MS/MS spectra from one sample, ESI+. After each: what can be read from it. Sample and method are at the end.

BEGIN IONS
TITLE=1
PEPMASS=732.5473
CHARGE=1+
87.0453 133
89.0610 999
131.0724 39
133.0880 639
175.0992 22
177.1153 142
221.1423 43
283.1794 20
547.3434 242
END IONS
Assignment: Best ion formula, uncertain: C36H78NO13+. A better scan would help confirm this. RT = 746 s

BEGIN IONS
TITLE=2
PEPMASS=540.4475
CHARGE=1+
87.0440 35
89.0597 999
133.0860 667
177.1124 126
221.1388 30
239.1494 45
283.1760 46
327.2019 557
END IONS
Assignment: Tentatively CCCCCCCCCCCCCCOCCOCCOCCOCCOCCOCCOCCO or a related isomer (C28H58O8, [M+NH4]+). Likely class: Organooxygen compounds. Confidence 0.61. RT = 747 s.
Structure candidates for C28H58O8 [M+NH4]+, most likely first: 0.61 CCCCCCCCCCCCCCOCCOCCOCCOCCOCCOCCOCCO; 0.39 something else

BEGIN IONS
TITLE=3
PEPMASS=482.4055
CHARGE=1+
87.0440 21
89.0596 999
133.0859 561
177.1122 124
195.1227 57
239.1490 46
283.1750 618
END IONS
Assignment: Likely formula C25H52O7 ([M+NH4]+, ion C25H56NO7+). Likely class: Organooxygen compounds. Confidence 0.89. RT = 747 s.
Structure candidates for C25H52O7 [M+NH4]+, most likely first: 0.27 CCCCCCCCCCCCCOCCOCCOCCOCCOCCOCCO; 0.08 CCCCCCCCCCCC(C)OCCOCCOCCOCCOCCOCCO (in silico); 0.65 something else

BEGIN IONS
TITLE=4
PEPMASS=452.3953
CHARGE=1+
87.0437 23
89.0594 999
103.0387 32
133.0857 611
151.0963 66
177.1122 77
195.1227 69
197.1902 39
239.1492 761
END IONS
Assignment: [M+NH4]+ of C24H50O6; probably CCCCCCCCCCCCCCOCCOCCOCCOCCOCCO or a near isomer. Likely class: Organooxygen compounds. Confidence 0.75. RT = 748 s.
Structure candidates for C24H50O6 [M+NH4]+, most likely first: 0.75 CCCCCCCCCCCCCCOCCOCCOCCOCCOCCO; 0.25 something else

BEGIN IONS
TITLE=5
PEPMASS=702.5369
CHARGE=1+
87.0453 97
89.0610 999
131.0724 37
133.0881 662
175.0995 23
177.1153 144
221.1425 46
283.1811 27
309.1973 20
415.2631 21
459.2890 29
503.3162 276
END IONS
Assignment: Best ion formula, uncertain: C35H76NO12+. RT = 748 s

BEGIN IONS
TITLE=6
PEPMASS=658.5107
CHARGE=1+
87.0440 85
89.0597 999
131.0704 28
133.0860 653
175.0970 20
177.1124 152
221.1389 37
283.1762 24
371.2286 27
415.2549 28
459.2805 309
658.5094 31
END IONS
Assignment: Likely formula C33H68O11 ([M+NH4]+, ion C33H72NO11+). Likely class: Organooxygen compounds. Confidence 0.78. RT = 749 s.
Structure candidates for C33H68O11 [M+NH4]+, most likely first: 0.23 C13-Alcohol-10-ethoxylate, CCCCCCCCCCCCCOCCOCCOCCOCCOCCOCCOCCOCCOCCOCCO; 0.20 CCCCCCCCCCCC(C)OCCOCCOCCOCCOCCOCCOCCOCCOCCOCCO; 0.05 CC(C)CCCCCCCCCCOCCOCCOCCOCCOCCOCCOCCOCCOCCOCCO; 0.52 something else

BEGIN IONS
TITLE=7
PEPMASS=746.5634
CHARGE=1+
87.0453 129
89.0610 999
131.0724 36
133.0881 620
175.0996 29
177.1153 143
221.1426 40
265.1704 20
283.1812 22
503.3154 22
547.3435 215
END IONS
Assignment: Best ion formula, uncertain: C37H80NO13+. RT = 749 s

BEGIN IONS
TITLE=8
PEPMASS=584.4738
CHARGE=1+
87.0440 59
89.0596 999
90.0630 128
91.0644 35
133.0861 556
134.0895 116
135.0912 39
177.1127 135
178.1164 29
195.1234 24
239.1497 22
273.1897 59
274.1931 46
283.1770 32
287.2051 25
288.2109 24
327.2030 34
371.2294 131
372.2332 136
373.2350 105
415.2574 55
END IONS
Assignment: Tentatively CCCCCCCCCCCCCCOCCOCCOCCOCCOCCOCCOCCOCCO or a related isomer (C30H62O9, [M+NH4]+). Likely class: Organooxygen compounds. Confidence 0.56. RT = 750 s.
Structure candidates for C30H62O9 [M+NH4]+, most likely first: 0.56 CCCCCCCCCCCCCCOCCOCCOCCOCCOCCOCCOCCOCCO; 0.44 something else

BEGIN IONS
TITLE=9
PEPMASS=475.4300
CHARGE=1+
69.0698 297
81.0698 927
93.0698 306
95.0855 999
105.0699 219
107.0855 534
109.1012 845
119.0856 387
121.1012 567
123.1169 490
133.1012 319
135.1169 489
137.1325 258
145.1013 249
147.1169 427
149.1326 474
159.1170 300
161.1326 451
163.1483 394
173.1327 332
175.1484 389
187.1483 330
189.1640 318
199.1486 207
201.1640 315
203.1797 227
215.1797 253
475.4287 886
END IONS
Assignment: Best ion formula, uncertain: C35H55+. Another ion of the same compound would help confirm this. Confidence 0.89. RT = 751 s

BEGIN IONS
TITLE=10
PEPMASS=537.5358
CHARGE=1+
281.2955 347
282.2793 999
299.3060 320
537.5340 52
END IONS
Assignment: [M+H]+ of C34H68N2O2; probably N-[2-(hexadecanoylamino)ethyl]hexadecanamide, CCCCCCCCCCCCCCCC(=O)NCCNC(=O)CCCCCCCCCCCCCCC or a near isomer. Likely class: Fatty Acyls. Confidence 0.73. RT = 751 s.
Structure candidates for C34H68N2O2 [M+H]+, most likely first: 0.73 N-[2-(hexadecanoylamino)ethyl]hexadecanamide, CCCCCCCCCCCCCCCC(=O)NCCNC(=O)CCCCCCCCCCCCCCC; 0.04 2-hexyl-N-[2-(2-hexyldecanoylamino)ethyl]decanamide, CCCCCCCCC(CCCCCC)C(=O)NCCNC(=O)C(CCCCCC)CCCCCCCC; 0.23 something else

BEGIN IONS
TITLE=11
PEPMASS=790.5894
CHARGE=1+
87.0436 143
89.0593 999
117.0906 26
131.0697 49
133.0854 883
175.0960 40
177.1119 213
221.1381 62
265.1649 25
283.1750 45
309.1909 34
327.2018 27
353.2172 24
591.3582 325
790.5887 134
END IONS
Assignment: Likely formula C39H80O14 ([M+NH4]+, ion C39H84NO14+). Likely class: Organooxygen compounds. Confidence 0.77. RT = 751 s.
Structure candidates for C39H80O14 [M+NH4]+, most likely first: 0.30 CCCCCCCCCCCCCOCCOCCOCCOCCOCCOCCOCCOCCOCCOCCOCCOCCOCCO; 0.04 CCCCCCCCCCCC(C)OCCOCCOCCOCCOCCOCCOCCOCCOCCOCCOCCOCCOCCO (in silico); 0.04 CC(C)CCCCCCCCCCOCCOCCOCCOCCOCCOCCOCCOCCOCCOCCOCCOCCOCCO; 0.62 something else

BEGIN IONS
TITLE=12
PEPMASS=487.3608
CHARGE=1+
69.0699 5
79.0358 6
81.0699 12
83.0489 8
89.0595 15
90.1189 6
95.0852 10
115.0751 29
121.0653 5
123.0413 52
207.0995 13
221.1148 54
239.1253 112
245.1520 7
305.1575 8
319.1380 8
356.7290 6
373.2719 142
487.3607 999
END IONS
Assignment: Likely formula C25H52O7 ([M+Na]+, ion C25H52NaO7+). Likely class: Organooxygen compounds. Another ion of the same compound would help confirm this. Confidence 0.83. RT = 751 s

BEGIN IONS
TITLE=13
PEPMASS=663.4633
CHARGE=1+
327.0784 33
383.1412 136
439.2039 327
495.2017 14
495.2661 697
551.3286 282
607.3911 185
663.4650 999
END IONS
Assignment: Best ion formula, uncertain: C33H68NaO11+. Another ion of the same compound would help confirm this. Some main peaks are unassigned, so the spectrum may be mixed. RT = 751 s

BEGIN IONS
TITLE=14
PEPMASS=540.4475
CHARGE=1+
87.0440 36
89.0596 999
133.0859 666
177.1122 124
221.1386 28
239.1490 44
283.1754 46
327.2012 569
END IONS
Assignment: Tentatively CCCCCCCCCCCCCCOCCOCCOCCOCCOCCOCCOCCO or a related isomer (C28H58O8, [M+NH4]+). Likely class: Organooxygen compounds. Confidence 0.61. RT = 752 s.
Structure candidates for C28H58O8 [M+NH4]+, most likely first: 0.61 CCCCCCCCCCCCCCOCCOCCOCCOCCOCCOCCOCCO; 0.39 something else

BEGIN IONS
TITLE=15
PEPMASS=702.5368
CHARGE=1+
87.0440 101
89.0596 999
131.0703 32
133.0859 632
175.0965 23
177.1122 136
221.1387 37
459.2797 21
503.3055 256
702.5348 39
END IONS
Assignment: Best ion formula, uncertain: C35H76NO12+. Confidence 0.58. RT = 752 s.
Structure candidates for C35H72O12 [M+NH4]+, most likely first: 0.41 CCCCCCCCCCCCCOCCOCCOCCOCCOCCOCCOCCOCCOCCOCCOCCO; 0.59 something else

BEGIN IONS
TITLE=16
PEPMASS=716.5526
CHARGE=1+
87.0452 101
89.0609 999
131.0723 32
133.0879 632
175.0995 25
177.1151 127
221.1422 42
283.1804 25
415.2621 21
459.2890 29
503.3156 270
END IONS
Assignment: Best ion formula, uncertain: C36H78NO12+. A better scan would help confirm this. RT = 752 s

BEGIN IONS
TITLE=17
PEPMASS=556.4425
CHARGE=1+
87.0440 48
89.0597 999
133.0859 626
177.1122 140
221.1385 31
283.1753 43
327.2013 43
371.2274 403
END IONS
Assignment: [M+NH4]+ of C28H58O9; probably Octaethylene glycol monododecyl ether, CCCCCCCCCCCCOCCOCCOCCOCCOCCOCCOCCOCCO or a near isomer. Likely class: Organooxygen compounds. Confidence 0.75. RT = 752 s.
Structure candidates for C28H58O9 [M+NH4]+, most likely first: 0.75 Octaethylene glycol monododecyl ether, CCCCCCCCCCCCOCCOCCOCCOCCOCCOCCOCCOCCO; 0.25 something else

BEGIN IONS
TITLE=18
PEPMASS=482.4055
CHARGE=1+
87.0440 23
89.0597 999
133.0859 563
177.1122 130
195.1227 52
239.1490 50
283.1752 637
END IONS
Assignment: Likely formula C25H52O7 ([M+NH4]+, ion C25H56NO7+). Likely class: Organooxygen compounds. Confidence 0.89. RT = 753 s.
Structure candidates for C25H52O7 [M+NH4]+, most likely first: 0.27 CCCCCCCCCCCCCOCCOCCOCCOCCOCCOCCO; 0.08 CCCCCCCCCCCC(C)OCCOCCOCCOCCOCCOCCO (in silico); 0.65 something else

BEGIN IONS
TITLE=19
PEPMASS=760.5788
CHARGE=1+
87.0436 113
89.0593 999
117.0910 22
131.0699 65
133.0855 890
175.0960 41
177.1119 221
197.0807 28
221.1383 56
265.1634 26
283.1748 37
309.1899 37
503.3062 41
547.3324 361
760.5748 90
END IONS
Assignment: Likely formula C38H78O13 ([M+NH4]+, ion C38H82NO13+). Likely class: Organooxygen compounds. Confidence 0.81. RT = 753 s.
Structure candidates for C38H78O13 [M+NH4]+, most likely first: 0.36 CCCCCCCCCCCCCCOCCOCCOCCOCCOCCOCCOCCOCCOCCOCCOCCOCCO; 0.03 CCCCCCCCCCCCC(C)OCCOCCOCCOCCOCCOCCOCCOCCOCCOCCOCCOCCO (in silico); 0.61 something else

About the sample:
Source: Streptomyces coelicolor
Mass spectrometer: Orbitrap ID-X
Sample metadata: method: Orbitrap ID-X LC-MS/MS; extract: butanol
Study: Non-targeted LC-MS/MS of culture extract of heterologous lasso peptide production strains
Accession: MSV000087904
